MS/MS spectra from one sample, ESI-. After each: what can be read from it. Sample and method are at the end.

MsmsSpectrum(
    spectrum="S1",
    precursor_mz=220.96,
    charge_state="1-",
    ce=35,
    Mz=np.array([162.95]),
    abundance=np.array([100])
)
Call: Composition C8H5Cl2O3-; not identified further. What was isolated is the M+2 isotope of that ion. RT = 3.8 min

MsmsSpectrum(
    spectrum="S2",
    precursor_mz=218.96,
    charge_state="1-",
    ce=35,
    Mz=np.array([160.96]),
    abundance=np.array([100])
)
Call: Composition C8H5Cl2O3-; not identified further. RT = 3.8 min

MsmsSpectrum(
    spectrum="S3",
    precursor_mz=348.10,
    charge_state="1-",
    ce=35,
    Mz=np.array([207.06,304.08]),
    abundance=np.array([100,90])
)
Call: Tentatively Ampicillin, CC1(C)SC2C(NC(=O)C(N)c3ccccc3)C(=O)N2C1C(=O)O or a related isomer (C16H19N3O4S, [M-H]-). A better scan would help confirm this. Estimated probability 0.56. RT = 3.7 min.
Ranked candidates for C16H19N3O4S [M-H]-: Ampicillin, CC1(C)SC2C(NC(=O)C(N)c3ccccc3)C(=O)N2C1C(=O)O, p=56%; CC1(C)SC2CN(NC(=O)Cc3ccccc3)C(=O)N2C1C(=O)O, p=6%; Penicillin T, CC1(C)SC2C(NC(=O)Cc3ccc(N)cc3)C(=O)N2C1C(=O)O, p=6%; cephradine, CC1=C(C(=O)O)N2C(=O)C(NC(=O)C(N)C3=CCC=CC3)C2SC1, p=4%; other, p=28%

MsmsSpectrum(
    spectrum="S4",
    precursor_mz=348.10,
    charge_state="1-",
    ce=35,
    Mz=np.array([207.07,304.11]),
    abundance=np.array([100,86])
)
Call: Ion formula probably C16H18N3O4S-. A better scan would help confirm this. RT = 3.8 min

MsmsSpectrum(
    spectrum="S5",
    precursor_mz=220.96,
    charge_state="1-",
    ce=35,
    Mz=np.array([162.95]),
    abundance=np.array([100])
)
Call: Composition C8H5Cl2O3-; not identified further. What was isolated is the M+2 isotope of that ion. RT = 3.7 min

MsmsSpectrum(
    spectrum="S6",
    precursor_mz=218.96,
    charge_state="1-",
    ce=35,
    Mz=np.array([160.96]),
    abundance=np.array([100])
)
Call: Composition C8H5Cl2O3-; not identified further. RT = 3.7 min

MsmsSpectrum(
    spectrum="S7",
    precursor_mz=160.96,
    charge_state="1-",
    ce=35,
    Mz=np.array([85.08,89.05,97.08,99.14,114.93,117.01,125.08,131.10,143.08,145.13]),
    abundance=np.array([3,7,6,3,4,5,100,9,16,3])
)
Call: Composition C6H3Cl2O-; not identified further. Possibly formed in the source. RT = 3.8 min

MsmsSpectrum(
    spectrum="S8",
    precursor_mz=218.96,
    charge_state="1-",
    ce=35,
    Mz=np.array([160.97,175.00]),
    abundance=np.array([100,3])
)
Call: Ion formula probably C8H5Cl2O3-. A better scan would help confirm this. RT = 3.7 min

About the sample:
Listed for the study as a whole: Jatropha curcas, blank sample
Mass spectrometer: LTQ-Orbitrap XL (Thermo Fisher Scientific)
This injection: dev stage: stage 2; organism: Jatropha curcas; tissue: fruit
Data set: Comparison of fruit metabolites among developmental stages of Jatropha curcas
